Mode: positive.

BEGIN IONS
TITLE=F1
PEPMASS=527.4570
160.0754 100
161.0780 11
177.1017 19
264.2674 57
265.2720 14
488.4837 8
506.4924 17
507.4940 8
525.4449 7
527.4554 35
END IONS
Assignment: Tentatively N-lignoceroyl-5-hydroxytryptamide, CCCCCCCCCCCCCCCCCCCCCCCC(=O)NCCc1c[nH]c2ccc(O)cc12 or a related isomer (C34H58N2O2, [M+H]+). Likely class: Indoles and derivatives. (p = 0.55). Retention time: 498 s.
Candidates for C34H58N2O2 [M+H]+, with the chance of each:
  N-lignoceroyl-5-hydroxytryptamide, CCCCCCCCCCCCCCCCCCCCCCCC(=O)NCCc1c[nH]c2ccc(O)cc12, p=55%
  other, p=45%
Peak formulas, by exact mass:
  527.4554: precursor
  264.2674: C18H34N+
  177.1017: C10H13N2O+
  160.0754: C10H10NO+

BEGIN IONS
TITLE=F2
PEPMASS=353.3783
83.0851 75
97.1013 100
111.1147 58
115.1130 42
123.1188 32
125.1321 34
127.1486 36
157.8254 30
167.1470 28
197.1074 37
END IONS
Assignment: Low-mass fragments fit 125.1321 C9H17+, 97.1013 C7H13+, 83.0851 C6H11+. Retention time: 502 s.

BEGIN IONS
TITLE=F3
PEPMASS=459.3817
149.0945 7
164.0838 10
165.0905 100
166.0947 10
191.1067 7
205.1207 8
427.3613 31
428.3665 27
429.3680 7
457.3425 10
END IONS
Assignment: C30H51O3+; most likely C30H50O3 as [M+H]+. No structure assigned. Likely class: Prenol lipids. (p = 0.88). Retention time: 477 s.
Candidates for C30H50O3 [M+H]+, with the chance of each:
  CC(=O)C(C)CCCC(C)CCCC(C)CCCC1(C)CCc2c(C)c(O)c(C)c(C)c2O1, p=21%
  Cc1c(C)c2c(c(C)c1OC=O)CCC(C)(CCCC(C)CCCC(C)CCCC(C)C)O2, p=6%
  other, p=73%
Peak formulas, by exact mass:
  205.1207: C13H17O2+
  191.1067: C12H15O2+
  165.0905: C10H13O2+
  149.0945: C10H13O+

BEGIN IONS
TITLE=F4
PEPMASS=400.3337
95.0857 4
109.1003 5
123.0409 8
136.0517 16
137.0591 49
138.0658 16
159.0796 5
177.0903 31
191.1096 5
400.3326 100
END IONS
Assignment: Low-mass fragments fit 138.0658 C6H8N3O+, 109.1003 C8H13+, 95.0857 C7H11+. Retention time: 478 s.

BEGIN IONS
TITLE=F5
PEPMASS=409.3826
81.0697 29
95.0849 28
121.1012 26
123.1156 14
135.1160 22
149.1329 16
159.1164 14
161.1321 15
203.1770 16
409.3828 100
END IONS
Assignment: The ion is C30H49+. A better scan would help confirm this. (p = 0.98). Retention time: 494 s.
Peak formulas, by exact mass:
  409.3828: precursor
  161.1321: C12H17+
  159.1164: C12H15+
  149.1329: C11H17+
  135.1160: C10H15+
  123.1156: C9H15+
  121.1012: C9H13+
  95.0849: C7H11+
  81.0697: C6H9+

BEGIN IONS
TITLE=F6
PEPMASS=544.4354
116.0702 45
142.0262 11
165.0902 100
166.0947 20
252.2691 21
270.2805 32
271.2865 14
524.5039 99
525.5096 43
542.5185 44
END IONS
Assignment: Best ion formula, uncertain: C34H58NO4+. Retention time: 464 s.

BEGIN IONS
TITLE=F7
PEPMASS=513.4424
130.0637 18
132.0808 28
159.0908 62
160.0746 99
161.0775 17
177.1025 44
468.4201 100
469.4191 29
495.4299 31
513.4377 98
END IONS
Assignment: Tentatively N-[2-(5-hydroxy-1H-indol-3-yl)ethyl]tricosanamide, CCCCCCCCCCCCCCCCCCCCCCC(=O)NCCc1c[nH]c2ccc(O)cc12 or a related isomer (C33H56N2O2, [M+H]+). Likely class: Indoles and derivatives. (p = 0.68). Retention time: 509 s.
Candidates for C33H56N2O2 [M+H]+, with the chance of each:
  N-[2-(5-hydroxy-1H-indol-3-yl)ethyl]tricosanamide, CCCCCCCCCCCCCCCCCCCCCCC(=O)NCCc1c[nH]c2ccc(O)cc12, p=68%
  other, p=32%
Peak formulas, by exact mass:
  513.4377: precursor
  495.4299: C33H55N2O+ (H2O lost)
  468.4201: C32H54NO+ (CH3NO lost)
  177.1025: C10H13N2O+
  160.0746: C10H10NO+
  159.0908: C10H11N2+
  132.0808: C9H10N+
  130.0637: C9H8N+

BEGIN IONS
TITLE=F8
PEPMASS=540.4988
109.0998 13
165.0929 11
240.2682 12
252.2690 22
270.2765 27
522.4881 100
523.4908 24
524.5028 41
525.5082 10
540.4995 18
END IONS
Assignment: The ion is C33H66NO4+. A better scan would help confirm this. Retention time: 470 s.

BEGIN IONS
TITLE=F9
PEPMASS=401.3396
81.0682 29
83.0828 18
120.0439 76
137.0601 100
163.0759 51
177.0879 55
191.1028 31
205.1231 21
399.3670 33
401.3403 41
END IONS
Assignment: The ion is C27H45O2+. A better scan would help confirm this. Some main peaks are unassigned, so the spectrum may be mixed. Retention time: 463 s.

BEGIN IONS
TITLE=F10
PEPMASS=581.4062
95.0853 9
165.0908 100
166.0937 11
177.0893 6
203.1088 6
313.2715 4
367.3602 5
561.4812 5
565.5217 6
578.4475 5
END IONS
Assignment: Low-mass fragments fit 165.0908 C10H13O2+, 95.0853 C7H11+. Retention time: 469 s.

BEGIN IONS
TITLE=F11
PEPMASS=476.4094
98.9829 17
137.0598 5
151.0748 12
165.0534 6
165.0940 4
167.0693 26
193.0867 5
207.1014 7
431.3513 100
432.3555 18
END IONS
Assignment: Best ion formula, uncertain: C30H54NO3+. A better scan would help confirm this. (p = 0.69). Retention time: 488 s.
Peak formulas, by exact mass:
  431.3513: C28H47O3+ (C2H7N lost)
  207.1014: C12H15O3+
  167.0693: C9H11O3+
  165.0534: C9H9O3+
  151.0748: C9H11O2+
  137.0598: C8H9O2+

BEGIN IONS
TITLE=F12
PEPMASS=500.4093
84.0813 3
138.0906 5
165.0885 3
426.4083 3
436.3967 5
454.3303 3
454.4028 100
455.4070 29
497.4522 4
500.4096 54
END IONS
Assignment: Precursor loses CH2O2 to 454.4028. Formula candidates: C32H54NO3+, score 0.62. Top candidate: [M+H]+ of C32H53NO3. Under C32H54NO3+: peaks explained: 454.4028 C31H52NO+, 138.0906 C8H12NO+. Retention time: 509 s.

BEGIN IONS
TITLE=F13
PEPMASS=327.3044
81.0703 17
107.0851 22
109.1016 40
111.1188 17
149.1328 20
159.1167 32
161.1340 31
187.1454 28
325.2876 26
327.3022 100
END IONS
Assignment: The ion is C24H39+. Retention time: 497 s.

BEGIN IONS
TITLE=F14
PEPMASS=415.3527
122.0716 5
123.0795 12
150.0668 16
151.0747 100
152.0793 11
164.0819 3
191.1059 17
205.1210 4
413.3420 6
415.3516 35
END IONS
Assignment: Formula candidates: C23H47N2O4+, score 0.67. Top candidate: [M+H]+ of C23H46N2O4. Under C23H47N2O4+: fragments: 205.1210 C13H17O2+, 191.1059 C12H15O2+, 151.0747 C9H11O2+, 123.0795 C8H11O+. Retention time: 497 s.

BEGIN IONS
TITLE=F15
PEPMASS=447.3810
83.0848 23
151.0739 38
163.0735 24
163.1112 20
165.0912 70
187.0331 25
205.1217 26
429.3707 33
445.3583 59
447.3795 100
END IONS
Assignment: The ion is C29H51O3+. A better scan would help confirm this. Retention time: 469 s.

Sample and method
Organism or sample type: Homo sapiens
Mass spectrometer: maXis
Material: feces (swab extract)
Method: RP C18 LC-MS/MS positive, maXis qTOF
Extract: 90% ethanol
Data set: AMG 500 antibiotics 09222016
Tags: Fecal, American Gut, antibiotic
